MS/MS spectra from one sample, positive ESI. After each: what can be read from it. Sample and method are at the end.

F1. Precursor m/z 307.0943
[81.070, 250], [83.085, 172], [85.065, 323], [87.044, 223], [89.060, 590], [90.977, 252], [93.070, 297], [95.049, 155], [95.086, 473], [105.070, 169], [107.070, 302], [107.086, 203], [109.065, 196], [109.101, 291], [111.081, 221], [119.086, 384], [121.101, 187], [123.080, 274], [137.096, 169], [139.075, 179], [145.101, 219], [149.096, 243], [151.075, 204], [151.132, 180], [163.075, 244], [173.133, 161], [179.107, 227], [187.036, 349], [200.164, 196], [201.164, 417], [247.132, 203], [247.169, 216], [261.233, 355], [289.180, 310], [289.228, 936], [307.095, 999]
Fragments with one fitting formula: 151.075 C9H11O2+, 149.096 C10H13O+, 145.101 C11H13+, 139.075 C8H11O2+, 137.096 C9H13O+, 123.080 C8H11O+, 121.101 C9H13+, 119.086 C9H11+, 111.081 C7H11O+, 109.101 C8H13+, 109.065 C7H9O+, 107.086 C8H11+, 107.070 C4H11O3+, 105.070 C8H9+, 95.086 C7H11+, 95.049 C6H7O+, 93.070 C7H9+, 89.060 C4H9O2+, 87.044 C4H7O2+, 85.065 C5H9O+, 83.085 C6H11+, 81.070 C6H9+. Elutes at 8.7 min.

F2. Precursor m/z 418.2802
[85.065, 137] C5H9O+, [87.044, 524] C4H7O2+, [89.060, 650] C4H9O2+, [93.070, 187] C7H9+, [95.086, 128] C7H11+, [99.044, 166] C5H7O2+, [107.086, 171] C8H11+, [109.101, 120] C8H13+, [119.086, 128] C9H11+, [121.101, 234] C9H13+, [129.091, 999] C7H13O2+, [133.086, 393], [133.101, 175], [135.081, 163] C9H11O+, [135.117, 122] C10H15+, [145.101, 139] C11H13+, [147.117, 118] C11H15+, [149.096, 316] C10H13O+, [151.097, 881] C6H15O4+, [151.112, 130] C10H15O+, [163.097, 139] C7H15O4+, [163.112, 126] C11H15O+, [167.107, 211] C10H15O2+, [175.096, 144] C8H15O4+, [175.148, 200] C13H19+, [177.128, 323] C12H17O+, [195.102, 316] C11H15O3+, [211.169, 141] C13H23O2+, [233.154, 125], [251.165, 234], [273.185, 189] C18H25O2+, [291.194, 216], [305.211, 117] C19H29O3+, [309.206, 176] C18H29O4+, [323.222, 239] C19H31O4+, [401.253, 544] C21H37O7+
Best ion formula, uncertain: C21H40NO7+. Elutes at 8.7 min.

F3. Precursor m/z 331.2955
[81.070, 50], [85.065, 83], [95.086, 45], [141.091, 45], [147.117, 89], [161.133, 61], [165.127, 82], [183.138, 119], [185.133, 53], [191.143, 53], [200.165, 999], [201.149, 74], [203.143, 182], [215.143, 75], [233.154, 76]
Fragments with one fitting formula: 85.065 C5H9O+. Candidate ion formulas, none certain: C18H39N2O3+ (score 0.17, explains 62%). Elutes at 8.7 min.

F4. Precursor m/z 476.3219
[87.044, 103] C4H7O2+, [89.060, 663] C4H9O2+, [133.086, 486], [177.112, 150] C8H17O4+, [177.127, 286] C12H17O+, [195.122, 60] C8H19O5+, [239.149, 100] C10H23O6+, [283.175, 999] C12H27O7+
Best ion formula, uncertain: C24H46NO8+. This spectrum alone may not be enough to confirm it. Elutes at 8.7 min.

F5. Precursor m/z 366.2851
[75.044, 114] C3H7O2+, [87.044, 200] C4H7O2+, [89.060, 333] C4H9O2+, [93.070, 267] C7H9+, [95.085, 96] C7H11+, [97.065, 91] C6H9O+, [98.097, 129], [99.081, 97] C6H11O+, [101.060, 318] C5H9O2+, [115.075, 319] C6H11O2+, [117.091, 999] C6H13O2+, [131.071, 90] C6H11O3+, [133.086, 158], [133.101, 199], [141.091, 108] C8H13O2+, [151.096, 114] C6H15O4+, [151.111, 170] C10H15O+, [155.143, 106] C10H19O+, [156.139, 241] C9H18NO+, [175.134, 267] C9H19O3+, [181.159, 132] C12H21O+, [185.133, 119] C14H17+, [191.144, 153] C13H19O+, [195.123, 411] C8H19O5+, [198.149, 185] C11H20NO2+, [199.169, 261] C12H23O2+, [202.181, 131] C11H24NO2+, [203.143, 551], [215.143, 103], [229.144, 115], [233.154, 188], [233.175, 145] C12H25O4+, [301.216, 168], [313.216, 238], [320.259, 341], [331.226, 237]
Best ion formula, uncertain: C18H40NO6+. Elutes at 8.8 min.

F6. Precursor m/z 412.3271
[83.086, 45] C6H11+, [87.044, 208] C4H7O2+, [87.081, 144] C5H11O+, [89.060, 680] C4H9O2+, [101.060, 121] C5H9O2+, [101.096, 207] C6H13O+, [103.075, 926] C5H11O2+, [115.112, 453] C7H15O+, [117.091, 87] C6H13O2+, [131.107, 143] C7H15O2+, [133.086, 65], [145.122, 206] C8H17O2+, [147.102, 356] C7H15O3+, [159.138, 999] C9H19O2+, [161.117, 81] C8H17O3+, [163.097, 128] C7H15O4+, [171.138, 247] C10H19O2+, [173.154, 366] C10H21O2+, [203.165, 168] C11H23O3+, [205.143, 131] C10H21O4+, [210.185, 49] C13H24NO+, [211.189, 64], [217.180, 78] C12H25O3+, [223.154, 82] C10H23O5+, [281.197, 50] C13H29O6+, [395.300, 295] C20H43O7+, [412.327, 43] C20H46NO7+ precursor
Ion C20H46NO7+, likely [M+NH4]+ of C20H42O7; structure open. Elutes at 8.8 min.

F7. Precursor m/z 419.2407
[80.948, 42], [85.065, 40] C5H9O+, [85.101, 65] C6H13+, [87.044, 61] C4H7O2+, [90.977, 38], [91.892, 38], [97.065, 46] C6H9O+, [101.060, 52] C5H9O2+, [107.085, 40] C8H11+, [116.071, 55], [119.086, 42] C9H11+, [121.101, 45] C9H13+, [149.023, 193] C8H5O3+, [171.063, 943] C6H12NaO4+, [226.181, 75], [234.157, 57], [238.188, 132], [248.141, 127] C15H20O3+•, [292.199, 41], [356.958, 38], [386.443, 43], [419.240, 999] C22H36NaO6+ precursor
Best ion formula, uncertain: C22H36NaO6+. Elutes at 8.8 min.

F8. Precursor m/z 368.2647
[83.086, 105] C6H11+, [87.044, 284] C4H7O2+, [87.081, 248] C5H11O+, [89.060, 355] C4H9O2+, [101.060, 76] C5H9O2+, [101.096, 362] C6H13O+, [103.039, 71] C4H7O3+, [103.075, 778] C5H11O2+, [115.112, 361] C7H15O+, [117.091, 154] C6H13O2+, [121.086, 294] C5H13O3+, [131.070, 338] C6H11O3+, [133.086, 381], [145.123, 53] C8H17O2+, [159.138, 999] C9H19O2+, [161.117, 127] C8H17O3+, [173.154, 410] C10H21O2+, [207.123, 363] C9H19O5+, [217.180, 209] C12H25O3+, [219.159, 64] C11H23O4+, [243.162, 58], [351.275, 370]
Ion C17H38NO7+, likely [M+NH4]+ of C17H34O7; structure open. Elutes at 8.8 min.

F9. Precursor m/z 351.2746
[75.044, 46] C3H7O2+, [79.054, 42] C6H7+, [81.070, 58] C6H9+, [83.086, 99] C6H11+, [85.065, 63] C5H9O+, [87.081, 74] C5H11O+, [89.060, 135] C4H9O2+, [95.086, 92] C7H11+, [97.065, 51] C6H9O+, [101.060, 82] C5H9O2+, [101.096, 153] C6H13O+, [103.075, 372] C5H11O2+, [109.101, 64] C8H13+, [115.112, 214] C7H15O+, [117.091, 75] C6H13O2+, [123.081, 62] C8H11O+, [133.086, 44], [133.102, 48], [151.097, 75] C6H15O4+, [152.100, 54], [159.138, 378] C9H19O2+, [173.154, 161] C10H21O2+, [184.141, 77], [201.168, 81], [219.175, 116] C15H23O+, [247.205, 87] C17H27O+, [248.209, 232], [275.237, 186], [276.241, 999], [281.231, 46], [291.157, 63], [295.116, 58], [333.207, 48]
Composition C18H39O6+; not identified further. This ion alone may not settle the call. Elutes at 8.8 min.

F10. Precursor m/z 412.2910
[87.044, 800] C4H7O2+, [89.060, 999] C4H9O2+, [103.075, 206] C5H11O2+, [115.112, 70] C7H15O+, [131.070, 599] C6H11O3+, [133.086, 338], [147.102, 65] C7H15O3+, [159.138, 50] C9H19O2+, [163.097, 56] C7H15O4+, [165.112, 125] C7H17O4+, [173.154, 113] C10H21O2+, [175.097, 396] C8H15O4+, [177.112, 187] C8H17O4+, [251.047, 116], [251.149, 216] C11H23O6+, [269.160, 125] C11H25O7+
Best ion formula, uncertain: C19H42NO8+. Elutes at 8.9 min.

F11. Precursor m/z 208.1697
[79.054, 272] C6H7+, [81.070, 302] C6H9+, [82.065, 110] C5H8N+, [83.086, 94] C6H11+, [84.081, 116] C5H10N+, [84.960, 490], [93.070, 347] C7H9+, [95.086, 346] C7H11+, [96.081, 267] C6H10N+, [97.101, 106] C7H13+, [98.096, 58] C6H12N+, [100.112, 60] C6H14N+, [102.970, 89], [105.070, 45] C8H9+, [107.086, 338] C8H11+, [109.101, 95] C8H13+, [110.097, 303] C7H12N+, [121.101, 209] C9H13+, [124.112, 341] C8H14N+, [124.120, 46], [125.986, 112], [126.091, 97] C7H12NO+, [131.086, 75] C10H11+, [135.117, 41] C10H15+, [138.128, 205] C9H16N+, [143.997, 122], [163.149, 130] C12H19+, [173.132, 103] C13H17+, [180.175, 999] C12H22N+, [190.159, 75] C13H20N+, [208.169, 354] C13H22NO+ precursor
Best ion formula, uncertain: C13H22NO+. Elutes at 9.0 min.

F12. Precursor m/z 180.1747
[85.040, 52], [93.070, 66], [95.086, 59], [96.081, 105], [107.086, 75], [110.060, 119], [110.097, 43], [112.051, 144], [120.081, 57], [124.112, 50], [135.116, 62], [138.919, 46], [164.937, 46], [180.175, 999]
Best ion formula, uncertain: C12H22N+. May be an in-source fragment. Elutes at 9.0 min.

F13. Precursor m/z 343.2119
[99.044, 50] C5H7O2+, [125.023, 149] C6H5O3+, [153.091, 210] C9H13O2+, [163.076, 106] C10H11O2+, [164.079, 144], [167.143, 411] C11H19O+, [169.050, 91] C8H9O4+, [181.086, 999] C10H13O3+, [199.096, 85] C10H15O4+, [209.154, 295] C13H21O2+, [225.112, 220] C12H17O4+, [237.149, 603] C14H21O3+, [240.232, 112], [287.149, 301] C14H23O6+
Ion C18H31O6+, likely [M+H]+ of C18H30O6; structure open. Elutes at 9.0 min.

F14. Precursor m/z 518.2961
[87.044, 999] C4H7O2+, [89.060, 57] C4H9O2+, [105.034, 81] C7H5O+, [131.070, 63] C6H11O3+, [163.076, 142] C10H11O2+, [175.097, 246] C8H15O4+, [280.176, 60] C12H26NO6+, [518.296, 60] C25H44NO10+ precursor
Best ion formula, uncertain: C25H44NO10+. This spectrum alone may not be enough to confirm it. Elutes at 9.0 min.

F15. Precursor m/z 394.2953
[81.070, 170] C6H9+, [85.065, 269] C5H9O+, [87.044, 224] C4H7O2+, [89.060, 435], [95.049, 112] C6H7O+, [95.086, 262] C7H11+, [109.101, 284] C8H13+, [115.076, 114] C6H11O2+, [119.086, 103] C9H11+, [123.081, 167] C8H11O+, [123.117, 106] C9H15+, [125.096, 156] C8H13O+, [127.075, 114] C7H11O2+, [133.086, 242], [133.101, 111], [141.091, 155] C8H13O2+, [149.096, 112] C10H13O+, [151.112, 130] C10H15O+, [161.133, 231] C12H17+, [163.097, 151] C7H15O4+, [166.123, 125] C10H16NO+, [183.138, 456] C11H19O2+, [183.175, 450] C12H23O+, [185.133, 166] C14H17+, [191.143, 212] C13H19O+, [195.123, 240], [203.143, 999] C14H19O+, [209.154, 162] C13H21O2+, [215.143, 227] C15H19O+, [233.154, 269] C15H21O2+, [301.216, 178] C20H29O2+, [313.217, 480] C21H29O2+, [331.228, 451] C21H31O3+, [334.207, 309], [377.291, 127], [394.300, 110] C23H40NO4+ precursor
Best ion formula, uncertain: C23H40NO4+. Elutes at 9.1 min.

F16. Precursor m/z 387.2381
[89.060, 139] C4H9O2+, [99.044, 73] C5H7O2+, [133.086, 115], [151.097, 54] C6H15O4+, [153.091, 162] C9H13O2+, [167.143, 584] C11H19O+, [169.050, 100] C8H9O4+, [170.118, 52], [181.086, 999] C10H13O3+, [209.154, 369] C13H21O2+, [225.112, 310] C12H17O4+, [237.149, 857] C14H21O3+, [281.175, 186] C16H25O4+, [331.176, 73] C16H27O7+, [387.237, 102] C20H35O7+ precursor
Best ion formula, uncertain: C20H35O7+. Elutes at 9.1 min.

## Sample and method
Source given for the study: Ocean Environmental Samples
Mass spectrometer: Q Exactive
Run details: method: Q Exactive LC-MS
Dataset: 220420 PlumesBlooms EnvMetabOrbi
